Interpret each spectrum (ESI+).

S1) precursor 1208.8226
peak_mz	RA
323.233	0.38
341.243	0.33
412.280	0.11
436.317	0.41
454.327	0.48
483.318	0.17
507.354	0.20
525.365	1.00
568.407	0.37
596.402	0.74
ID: The ion is C60H110N11O14+. Another ion of the same compound would help confirm this. Much of the strong signal is not assigned to this ion. RT 41.9 min.

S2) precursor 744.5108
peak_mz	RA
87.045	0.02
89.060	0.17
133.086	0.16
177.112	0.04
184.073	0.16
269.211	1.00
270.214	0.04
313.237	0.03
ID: Tentative composition C36H74NO14+. RT 41.2 min.
Peaks: 89.060 = C4H9O2+; 133.086 = C6H13O3+; 184.073 = C9H12O4+•; 269.211 = C16H29O3+

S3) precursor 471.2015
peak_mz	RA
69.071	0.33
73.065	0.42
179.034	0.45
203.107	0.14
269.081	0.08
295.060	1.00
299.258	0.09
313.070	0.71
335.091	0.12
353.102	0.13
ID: C26H31O8+; most likely C26H30O8 as [M+H]+. No structure assigned. RT 40.7 min.
Peaks: 69.071 = C5H9+; 73.065 = C4H9O+; 179.034 = C9H7O4+; 203.107 = C13H15O2+; 269.081 = C16H13O4+; 295.060 = C17H11O5+; 313.070 = C17H13O6+; 353.102 = C20H17O6+

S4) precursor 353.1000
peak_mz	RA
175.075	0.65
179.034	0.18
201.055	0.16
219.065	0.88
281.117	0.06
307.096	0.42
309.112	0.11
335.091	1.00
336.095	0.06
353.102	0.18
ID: Neutral losses: H2O to 335.091, CO2 to 309.112, CH2O2 to 307.096. Candidate ion formulas, none certain: C18H18NaO6+ (87% of fragment height). Top candidate: [M+Na]+ of C18H18O6. If C18H18NaO6+: main product ions: 335.091 C18H16NaO5+, 309.112 C17H18NaO4+, 307.096 C17H16NaO4+, 219.065 C12H11O4+, 201.055 C12H9O3+, 179.034 C9H7O4+, 175.075 C11H11O2+. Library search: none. RT 41.4 min.

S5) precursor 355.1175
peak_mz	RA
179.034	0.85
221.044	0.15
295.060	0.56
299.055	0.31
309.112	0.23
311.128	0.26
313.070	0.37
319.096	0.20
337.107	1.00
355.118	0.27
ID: C20H19O6+; most likely C20H18O6 as [M+H]+. No structure assigned. RT 42.5 min.
Peaks: 179.034 = C9H7O4+; 221.044 = C11H9O5+; 295.060 = C17H11O5+; 299.055 = C16H11O6+; 309.112 = C19H17O4+; 311.128 = C19H19O4+; 313.070 = C17H13O6+; 319.096 = C20H15O4+; 337.107 = C20H17O5+; 355.118 = C20H19O6+ precursor

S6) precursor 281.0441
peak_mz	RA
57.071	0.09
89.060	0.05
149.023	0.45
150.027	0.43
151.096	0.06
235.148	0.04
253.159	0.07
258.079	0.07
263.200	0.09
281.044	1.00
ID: Small ions: 89.060 C4H9O2+, 57.071 C4H9+. No confident formula. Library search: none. RT 41.7 min.

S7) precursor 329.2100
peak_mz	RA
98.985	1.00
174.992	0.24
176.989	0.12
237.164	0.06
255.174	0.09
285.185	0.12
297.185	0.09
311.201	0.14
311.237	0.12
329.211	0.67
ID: Tentative composition C21H29O3+. RT 41.2 min.

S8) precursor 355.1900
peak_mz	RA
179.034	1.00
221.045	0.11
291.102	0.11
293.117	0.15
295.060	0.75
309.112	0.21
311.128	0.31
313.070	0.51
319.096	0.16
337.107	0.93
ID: Tentative composition C22H27O4+. Much of the strong signal is not assigned to this ion. RT 41.5 min.

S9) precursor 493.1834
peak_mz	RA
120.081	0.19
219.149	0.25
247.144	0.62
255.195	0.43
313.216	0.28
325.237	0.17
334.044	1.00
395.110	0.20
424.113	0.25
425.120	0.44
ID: Neutral losses: C5H8 to 425.120. Small ions: 120.081 C8H10N+. Candidate ion formulas, none certain: C24H33N2O5S2+ (94% of fragment height). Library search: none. RT 40.3 min.

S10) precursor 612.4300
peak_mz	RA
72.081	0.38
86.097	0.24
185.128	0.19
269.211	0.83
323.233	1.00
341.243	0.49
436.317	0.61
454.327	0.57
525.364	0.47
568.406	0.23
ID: Small ions: 86.097 C5H12N+, 72.081 C4H10N+. No confident formula. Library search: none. RT 42.1 min.

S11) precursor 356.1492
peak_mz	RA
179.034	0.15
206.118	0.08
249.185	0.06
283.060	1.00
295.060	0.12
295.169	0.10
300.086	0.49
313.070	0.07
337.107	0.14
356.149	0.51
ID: C20H22NO5+; most likely C20H21NO5 as [M+H]+. No structure assigned. RT 40.7 min.
Peaks: 179.034 = C9H7O4+; 206.118 = C12H16NO2+; 283.060 = C16H11O5+; 300.086 = C16H14NO5+; 356.149 = C20H22NO5+ precursor

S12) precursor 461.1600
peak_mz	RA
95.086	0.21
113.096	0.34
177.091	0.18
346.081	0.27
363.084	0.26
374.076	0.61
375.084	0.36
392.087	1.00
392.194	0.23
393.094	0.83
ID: Small ions: 113.096 C7H13O+, 95.086 C7H11+. No confident formula. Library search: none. RT 41.3 min.

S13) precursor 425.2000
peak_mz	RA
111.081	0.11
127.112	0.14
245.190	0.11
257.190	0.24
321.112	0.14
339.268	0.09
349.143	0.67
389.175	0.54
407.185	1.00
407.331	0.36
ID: Small ions: 111.081 C7H11O+. No confident formula. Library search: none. RT 41.3 min.

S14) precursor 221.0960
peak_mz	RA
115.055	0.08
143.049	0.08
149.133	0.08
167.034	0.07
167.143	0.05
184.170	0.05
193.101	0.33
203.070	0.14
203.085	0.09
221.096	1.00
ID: Tentative composition C16H13O+. The call may need more than this one scan. RT 40.6 min.
Peaks: 115.055 = C9H7+; 143.049 = C10H7O+; 193.101 = C15H13+; 203.085 = C16H11+; 221.096 = C16H13O+ precursor
Possible structures for C16H12O [M+H]+ (probability): 2,5-diphenylfuran, c1ccc(-c2ccc(-c3ccccc3)o2)cc1: 0.29; none of these: 0.71

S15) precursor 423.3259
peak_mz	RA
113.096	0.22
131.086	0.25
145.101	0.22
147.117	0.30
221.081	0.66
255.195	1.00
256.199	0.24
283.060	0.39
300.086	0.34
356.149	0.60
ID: Tentative composition C29H43O2+. Much of the strong signal is not assigned to this ion. RT 40.7 min.

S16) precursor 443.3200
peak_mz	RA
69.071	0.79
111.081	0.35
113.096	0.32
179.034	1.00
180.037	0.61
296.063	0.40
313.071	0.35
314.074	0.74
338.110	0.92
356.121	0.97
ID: Small ions: 113.096 C7H13O+, 111.081 C7H11O+, 69.071 C5H9+. No confident formula. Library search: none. RT 41.3 min.

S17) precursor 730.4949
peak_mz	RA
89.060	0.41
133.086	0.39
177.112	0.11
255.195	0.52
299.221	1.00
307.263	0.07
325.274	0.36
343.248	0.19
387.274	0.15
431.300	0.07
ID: C35H72NO14+; most likely C35H68O14 as [M+NH4]+. No structure assigned. RT 41.4 min.
Peaks: 89.060 = C4H9O2+; 133.086 = C6H13O3+; 177.112 = C8H17O4+; 255.195 = C15H27O3+; 299.221 = C17H31O4+; 307.263 = C20H35O2+; 325.274 = C20H37O3+; 343.248 = C19H35O5+; 387.274 = C21H39O6+

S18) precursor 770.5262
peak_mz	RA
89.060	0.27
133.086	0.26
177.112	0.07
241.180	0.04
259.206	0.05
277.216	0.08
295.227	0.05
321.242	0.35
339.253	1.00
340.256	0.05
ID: C38H76NO14+; most likely C38H72O14 as [M+NH4]+. No structure assigned. RT 41.5 min.
Peaks: 89.060 = C4H9O2+; 133.086 = C6H13O3+; 177.112 = C8H17O4+; 241.180 = C14H25O3+; 259.206 = C18H27O+; 277.216 = C18H29O2+; 295.227 = C18H31O3+; 321.242 = C20H33O3+; 339.253 = C20H35O4+

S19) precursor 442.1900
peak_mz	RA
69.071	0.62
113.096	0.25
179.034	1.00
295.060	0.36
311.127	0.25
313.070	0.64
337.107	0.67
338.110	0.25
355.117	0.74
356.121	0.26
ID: Small ions: 113.096 C7H13O+, 69.071 C5H9+. No confident formula. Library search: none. RT 40.8 min.

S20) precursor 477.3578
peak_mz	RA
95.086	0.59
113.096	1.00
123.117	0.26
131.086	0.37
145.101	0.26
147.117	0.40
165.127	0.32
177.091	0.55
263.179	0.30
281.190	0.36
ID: Tentative composition C29H49O5+. RT 40.7 min.
Peaks: 95.086 = C7H11+; 113.096 = C7H13O+; 123.117 = C9H15+; 131.086 = C10H11+; 145.101 = C11H13+; 147.117 = C11H15+; 165.127 = C11H17O+; 177.091 = C11H13O2+

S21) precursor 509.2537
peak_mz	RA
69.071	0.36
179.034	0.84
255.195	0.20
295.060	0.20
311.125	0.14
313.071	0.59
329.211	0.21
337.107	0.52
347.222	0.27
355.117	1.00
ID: Tentative composition C30H37O7+. RT 41.1 min.
Peaks: 69.071 = C5H9+; 179.034 = C9H7O4+; 255.195 = C15H27O3+; 295.060 = C17H11O5+; 313.071 = C17H13O6+; 329.211 = C21H29O3+; 337.107 = C20H17O5+; 347.222 = C21H31O4+; 355.117 = C20H19O6+

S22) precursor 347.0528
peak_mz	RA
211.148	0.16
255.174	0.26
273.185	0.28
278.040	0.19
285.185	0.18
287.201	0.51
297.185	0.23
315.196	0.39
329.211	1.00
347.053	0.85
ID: No confident formula. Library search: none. RT 42.0 min.

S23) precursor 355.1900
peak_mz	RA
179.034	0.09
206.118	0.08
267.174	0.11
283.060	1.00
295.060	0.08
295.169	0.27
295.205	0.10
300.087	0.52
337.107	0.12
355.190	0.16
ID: Tentative composition C22H27O4+. Much of the strong signal is not assigned to this ion. RT 40.6 min.

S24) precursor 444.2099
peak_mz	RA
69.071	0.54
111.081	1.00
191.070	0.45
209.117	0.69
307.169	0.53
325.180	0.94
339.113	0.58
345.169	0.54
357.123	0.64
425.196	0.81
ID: Small ions: 111.081 C7H11O+, 69.071 C5H9+. No confident formula. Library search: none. RT 41.1 min.

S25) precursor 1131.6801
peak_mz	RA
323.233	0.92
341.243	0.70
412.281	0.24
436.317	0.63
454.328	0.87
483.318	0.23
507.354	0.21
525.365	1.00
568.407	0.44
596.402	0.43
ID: No confident formula. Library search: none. RT 42.0 min.

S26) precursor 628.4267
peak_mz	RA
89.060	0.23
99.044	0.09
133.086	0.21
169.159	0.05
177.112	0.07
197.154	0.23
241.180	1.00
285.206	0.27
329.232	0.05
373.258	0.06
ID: C30H62NO12+; most likely C30H58O12 as [M+NH4]+. No structure assigned. RT 40.7 min.
Peaks: 89.060 = C4H9O2+; 99.044 = C5H7O2+; 133.086 = C6H13O3+; 169.159 = C11H21O+; 177.112 = C8H17O4+; 197.154 = C12H21O2+; 241.180 = C14H25O3+; 285.206 = C16H29O4+; 329.232 = C18H33O5+

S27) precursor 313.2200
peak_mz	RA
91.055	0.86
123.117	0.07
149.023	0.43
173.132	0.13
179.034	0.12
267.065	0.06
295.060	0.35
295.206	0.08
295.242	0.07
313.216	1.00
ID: Small ions: 123.117 C9H15+, 91.055 C7H7+. No confident formula. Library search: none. RT 41.9 min.

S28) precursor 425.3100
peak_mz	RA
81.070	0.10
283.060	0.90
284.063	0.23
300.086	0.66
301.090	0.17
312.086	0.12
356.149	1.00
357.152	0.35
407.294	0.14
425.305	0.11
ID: Tentative composition C21H45O8+. The call may need more than this one scan. Much of the strong signal is not assigned to this ion. RT 40.5 min.

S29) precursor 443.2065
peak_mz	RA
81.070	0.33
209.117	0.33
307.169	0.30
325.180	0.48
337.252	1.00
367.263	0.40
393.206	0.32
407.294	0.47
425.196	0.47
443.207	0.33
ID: Tentative composition C25H31O7+. This scan alone may not settle the call. RT 40.5 min.
Peaks: 81.070 = C6H9+; 209.117 = C12H17O3+; 307.169 = C21H23O2+; 325.180 = C21H25O3+; 425.196 = C25H29O6+; 443.207 = C25H31O7+ precursor

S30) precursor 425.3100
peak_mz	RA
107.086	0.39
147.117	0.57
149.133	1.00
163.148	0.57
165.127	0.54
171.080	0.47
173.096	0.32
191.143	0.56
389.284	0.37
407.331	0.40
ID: Small ions: 163.148 C12H19+, 149.133 C11H17+, 147.117 C11H15+, 107.086 C8H11+. Candidate ion formulas, none certain: C21H45O8+ (74% of fragment height). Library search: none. RT 42.2 min.

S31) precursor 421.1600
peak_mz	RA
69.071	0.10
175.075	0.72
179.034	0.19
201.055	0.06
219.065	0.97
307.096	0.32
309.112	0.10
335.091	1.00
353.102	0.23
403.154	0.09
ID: Small ions: 69.071 C5H9+. No confident formula. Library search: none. RT 40.8 min.

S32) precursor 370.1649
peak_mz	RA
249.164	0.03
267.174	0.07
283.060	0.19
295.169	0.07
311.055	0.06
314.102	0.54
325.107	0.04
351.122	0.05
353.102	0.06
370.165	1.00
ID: Tentative composition C21H24NO5+. RT 41.5 min.
Peaks: 249.164 = C19H21+; 267.174 = C19H23O+; 283.060 = C16H11O5+; 295.169 = C20H23O2+; 314.102 = C17H16NO5+; 325.107 = C19H17O5+; 370.165 = C21H24NO5+ precursor

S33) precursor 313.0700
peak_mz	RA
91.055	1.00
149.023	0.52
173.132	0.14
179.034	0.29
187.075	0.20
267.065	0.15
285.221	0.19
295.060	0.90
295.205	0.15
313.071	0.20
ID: Tentative composition C17H13O6+. Possibly formed in the source. RT 41.5 min.
Peaks: 91.055 = C7H7+; 149.023 = C8H5O3+; 179.034 = C9H7O4+; 267.065 = C16H11O4+; 295.060 = C17H11O5+; 313.071 = C17H13O6+ precursor

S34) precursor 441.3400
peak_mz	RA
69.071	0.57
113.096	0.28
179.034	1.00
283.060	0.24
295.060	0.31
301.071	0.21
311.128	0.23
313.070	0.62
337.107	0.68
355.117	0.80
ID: Small ions: 113.096 C7H13O+, 69.071 C5H9+. No confident formula. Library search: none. RT 40.7 min.

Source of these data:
Sample origin: Aspergillus nidulans
MS platform: Q Exactive
Study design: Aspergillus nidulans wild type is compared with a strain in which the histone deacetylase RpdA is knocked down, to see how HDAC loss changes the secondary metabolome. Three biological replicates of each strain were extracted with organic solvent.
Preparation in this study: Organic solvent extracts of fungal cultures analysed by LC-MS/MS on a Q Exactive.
Run details: extract: organic solvent extract; genotype: wild type; strain: FGSC A4
Dataset: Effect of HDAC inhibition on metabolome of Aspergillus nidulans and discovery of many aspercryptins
